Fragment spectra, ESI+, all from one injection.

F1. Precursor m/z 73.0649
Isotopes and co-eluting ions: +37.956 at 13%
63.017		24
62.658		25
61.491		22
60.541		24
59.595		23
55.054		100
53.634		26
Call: Ion formula C4H9O+; adduct and structure open. This scan alone may not settle the call. Some main peaks are unassigned, so the spectrum may be mixed. Elutes at 5.9 min. CE 35.

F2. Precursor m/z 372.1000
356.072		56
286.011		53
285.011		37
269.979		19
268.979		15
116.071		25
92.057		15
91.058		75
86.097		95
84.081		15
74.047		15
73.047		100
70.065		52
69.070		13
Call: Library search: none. No confident formula. Low-mass fragments fit 116.071 C5H10NO2+, 86.097 C5H12N+, 84.081 C5H10N+, 70.065 C4H8N+, 69.070 C5H9+. The spectrum may be mixed. Elutes at 5.9 min. CE 35.

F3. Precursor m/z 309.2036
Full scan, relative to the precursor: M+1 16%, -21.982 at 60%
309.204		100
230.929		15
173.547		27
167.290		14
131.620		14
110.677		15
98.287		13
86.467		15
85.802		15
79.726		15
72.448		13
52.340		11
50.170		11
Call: Ion formula C16H30NaO4+; adduct and structure open. This ion alone may not settle the call. Some main peaks are unassigned, so the spectrum may be mixed. Elutes at 5.9 min. CE 35.

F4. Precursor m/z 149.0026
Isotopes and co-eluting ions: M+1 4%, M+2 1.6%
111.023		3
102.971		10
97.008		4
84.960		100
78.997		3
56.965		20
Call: Reads as calcium adduct ion (CaC5H5N2O+). Elutes at 5.9 min. CE 35.

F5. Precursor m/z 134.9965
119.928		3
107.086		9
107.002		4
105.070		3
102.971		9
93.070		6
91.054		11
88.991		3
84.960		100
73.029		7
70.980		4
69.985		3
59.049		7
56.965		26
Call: Reads as calcium adduct ion (CaC2H7O4+). The spectrum may be mixed. Elutes at 5.9 min. CE 35.

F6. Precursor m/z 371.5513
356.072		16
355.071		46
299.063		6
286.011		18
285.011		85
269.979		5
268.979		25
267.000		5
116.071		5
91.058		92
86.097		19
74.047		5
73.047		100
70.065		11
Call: Likely siloxane background ion. The spectrum may be mixed. Elutes at 5.9 min. CE 35.

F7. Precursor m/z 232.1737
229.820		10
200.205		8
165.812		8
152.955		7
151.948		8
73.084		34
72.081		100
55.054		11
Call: C11H23N2O3+; most likely C11H22N2O3 as [M+H]+. No structure assigned. Likely class: Carboxylic acids and derivatives. What was isolated is the M+1 isotope of that ion. Elutes at 5.9 min. CE 35.

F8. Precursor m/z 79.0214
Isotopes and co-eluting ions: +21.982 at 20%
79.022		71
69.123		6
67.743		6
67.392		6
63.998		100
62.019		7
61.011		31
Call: [M+H]+ of C2H6OS: Dimethyl sulfoxide, C[S+](C)[O-]. Elutes at 5.9 min. CE 35.
Candidates for C2H6OS [M+H]+, with the chance of each: 0.90 Dimethyl sulfoxide, C[S+](C)[O-] | 0.10 not listed

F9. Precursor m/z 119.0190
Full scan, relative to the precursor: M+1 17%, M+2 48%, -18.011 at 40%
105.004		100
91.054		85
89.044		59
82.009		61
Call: Reads as magnesium adduct ion (MgC2H7O4+). This scan alone may not settle the call. Elutes at 5.9 min. CE 35.

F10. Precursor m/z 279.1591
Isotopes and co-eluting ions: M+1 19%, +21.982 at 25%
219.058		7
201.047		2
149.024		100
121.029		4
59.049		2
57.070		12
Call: Fragments: 149.024 C8H5O3+, 57.070 C4H9+. [M+H]+ of C16H22O4; probably Dibutyl phthalate, CCCCOC(=O)c1ccccc1C(=O)OCCCC or a near isomer. Likely class: Benzene and substituted derivatives. Elutes at 6.0 min. CE 35.
Candidates for C16H22O4 [M+H]+, with the chance of each: 0.82 Dibutyl phthalate, CCCCOC(=O)c1ccccc1C(=O)OCCCC | 0.06 Diisobutyl phthalate, CC(C)COC(=O)c1ccccc1C(=O)OCC(C)C | 0.12 not listed

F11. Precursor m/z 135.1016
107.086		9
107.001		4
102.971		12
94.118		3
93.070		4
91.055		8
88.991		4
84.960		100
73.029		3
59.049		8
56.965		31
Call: Tentative composition C6H15O3+. Some main peaks are unassigned, so the spectrum may be mixed. The spectrum may be mixed. Elutes at 6.0 min. CE 35.

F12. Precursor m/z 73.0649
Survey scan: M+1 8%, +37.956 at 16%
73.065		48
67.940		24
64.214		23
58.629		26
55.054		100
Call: Ion formula C4H9O+; adduct and structure open. This scan alone may not settle the call. Elutes at 6.0 min. CE 35.
Candidates for C4H8O [M+H]+, with the chance of each: 0.13 2-methylpropanal, CC(C)C=O | 0.07 Butanone, CCC(C)=O | 0.03 Butanal, CCCC=O | 0.77 not listed

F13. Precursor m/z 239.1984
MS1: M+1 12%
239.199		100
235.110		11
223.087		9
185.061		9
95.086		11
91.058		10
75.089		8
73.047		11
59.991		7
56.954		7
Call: Likely siloxane background ion. This scan alone may not settle the call. Elutes at 6.0 min. CE 35.

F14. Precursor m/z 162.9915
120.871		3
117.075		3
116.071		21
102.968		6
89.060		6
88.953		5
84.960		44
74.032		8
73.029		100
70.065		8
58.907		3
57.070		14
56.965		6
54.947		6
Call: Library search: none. No confident formula. The spectrum may be mixed. Elutes at 6.0 min. CE 35.

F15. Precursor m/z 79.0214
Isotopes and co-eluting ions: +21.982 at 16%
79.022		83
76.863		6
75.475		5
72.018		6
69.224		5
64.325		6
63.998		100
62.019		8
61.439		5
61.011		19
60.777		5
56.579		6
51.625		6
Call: [M+H]+ of C2H6OS: Dimethyl sulfoxide, C[S+](C)[O-]. Elutes at 6.0 min. CE 35.
Candidates for C2H6OS [M+H]+, with the chance of each: 0.90 Dimethyl sulfoxide, C[S+](C)[O-] | 0.10 not listed

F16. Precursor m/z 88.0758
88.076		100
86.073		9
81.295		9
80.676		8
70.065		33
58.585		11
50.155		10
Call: Ion formula C4H10NO+; adduct and structure open. This scan alone may not settle the call. Elutes at 6.0 min. CE 35.

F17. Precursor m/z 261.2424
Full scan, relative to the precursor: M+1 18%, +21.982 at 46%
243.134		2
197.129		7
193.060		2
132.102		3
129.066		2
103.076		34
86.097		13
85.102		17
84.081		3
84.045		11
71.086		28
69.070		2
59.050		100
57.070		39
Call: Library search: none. No confident formula. Low-mass fragments fit 103.076 C5H11O2+, 85.102 C6H13+, 71.086 C5H11+, 59.050 C3H7O+, 57.070 C4H9+. Elutes at 6.1 min. CE 35.

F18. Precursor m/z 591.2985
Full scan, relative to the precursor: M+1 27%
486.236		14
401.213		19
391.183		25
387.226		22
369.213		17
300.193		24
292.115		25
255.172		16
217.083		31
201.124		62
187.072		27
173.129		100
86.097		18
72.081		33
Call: Main product ions: 292.115 C10H18N3O7+, 217.083 C8H13N2O5+, 201.124 C9H17N2O3+, 187.072 C7H11N2O4+, 173.129 C8H17N2O2+, 72.081 C4H10N+. Tentative composition C24H43N6O11+. Elutes at 6.1 min. CE 35.

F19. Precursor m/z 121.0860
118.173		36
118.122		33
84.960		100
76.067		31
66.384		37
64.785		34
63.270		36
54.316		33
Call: C5H13O3+; most likely C5H12O3 as [M+H]+. No structure assigned. Some main peaks are unassigned, so the spectrum may be mixed. The spectrum may be mixed. Elutes at 6.1 min. CE 35.

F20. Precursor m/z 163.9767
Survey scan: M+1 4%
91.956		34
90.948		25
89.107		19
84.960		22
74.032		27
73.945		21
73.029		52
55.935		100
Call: Likely inorganic or metal-containing ion. Elutes at 6.1 min. CE 35.

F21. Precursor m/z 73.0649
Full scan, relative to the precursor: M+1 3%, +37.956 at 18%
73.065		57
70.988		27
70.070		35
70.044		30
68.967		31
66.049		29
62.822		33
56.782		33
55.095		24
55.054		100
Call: C4H9O+; most likely C4H8O as [M+H]+. No structure assigned. Some main peaks are unassigned, so the spectrum may be mixed. Elutes at 6.1 min. CE 35.

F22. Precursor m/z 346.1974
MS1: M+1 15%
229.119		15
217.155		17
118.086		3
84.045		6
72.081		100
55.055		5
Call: Tentatively Val-Glu-Val, CC(C)C(N)C(=O)NC(CCC(=O)O)C(=O)NC(C(=O)O)C(C)C or a related isomer (C15H27N3O6, [M+H]+). Likely class: Carboxylic acids and derivatives. Elutes at 6.1 min. CE 35.

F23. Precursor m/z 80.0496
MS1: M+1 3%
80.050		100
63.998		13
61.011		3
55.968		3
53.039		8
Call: Tentative composition C5H6N+. Elutes at 6.1 min. CE 35.

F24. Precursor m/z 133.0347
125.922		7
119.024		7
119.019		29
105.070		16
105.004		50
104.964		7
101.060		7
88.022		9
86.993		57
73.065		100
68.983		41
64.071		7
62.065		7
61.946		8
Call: Reads as magnesium adduct ion (MgC3H9O4+). The spectrum may be mixed. Elutes at 6.1 min. CE 35.

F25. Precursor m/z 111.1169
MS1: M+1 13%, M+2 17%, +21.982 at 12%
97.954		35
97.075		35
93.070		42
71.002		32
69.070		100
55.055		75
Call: Ion formula C8H15+; adduct and structure open. This scan alone may not settle the call. Elutes at 6.1 min. CE 35.

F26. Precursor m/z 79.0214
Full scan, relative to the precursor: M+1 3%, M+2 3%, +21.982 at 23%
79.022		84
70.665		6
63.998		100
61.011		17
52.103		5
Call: [M+H]+ of C2H6OS: Dimethyl sulfoxide, C[S+](C)[O-]. Elutes at 6.1 min. CE 35.
Candidates for C2H6OS [M+H]+, with the chance of each: 0.90 Dimethyl sulfoxide, C[S+](C)[O-] | 0.10 not listed

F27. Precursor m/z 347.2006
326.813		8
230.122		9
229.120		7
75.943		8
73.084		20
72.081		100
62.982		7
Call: C15H28N3O6+; most likely C15H27N3O6 as [M+H]+. No structure assigned. What was isolated is the M+1 isotope of that ion. Elutes at 6.2 min. CE 35.

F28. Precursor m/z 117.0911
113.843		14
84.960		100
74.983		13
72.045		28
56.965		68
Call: C6H13O2+; most likely C6H12O2 as [M+H]+. No structure assigned. Some main peaks are unassigned, so the spectrum may be mixed. The spectrum may be mixed. Elutes at 6.2 min. CE 35.

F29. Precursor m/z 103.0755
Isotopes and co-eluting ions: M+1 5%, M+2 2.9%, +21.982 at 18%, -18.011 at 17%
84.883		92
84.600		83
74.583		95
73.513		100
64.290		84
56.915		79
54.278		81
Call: Tentative composition C5H11O2+. This ion alone may not settle the call. Some main peaks are unassigned, so the spectrum may be mixed. Elutes at 6.2 min. CE 35.

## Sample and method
Sample origin: Vibrio cholerae
Mass spectrometer: Thermo Fusion Orbitrap
Strain: N16961 background
Material: bacterial cells
Method: rp pos
Sample: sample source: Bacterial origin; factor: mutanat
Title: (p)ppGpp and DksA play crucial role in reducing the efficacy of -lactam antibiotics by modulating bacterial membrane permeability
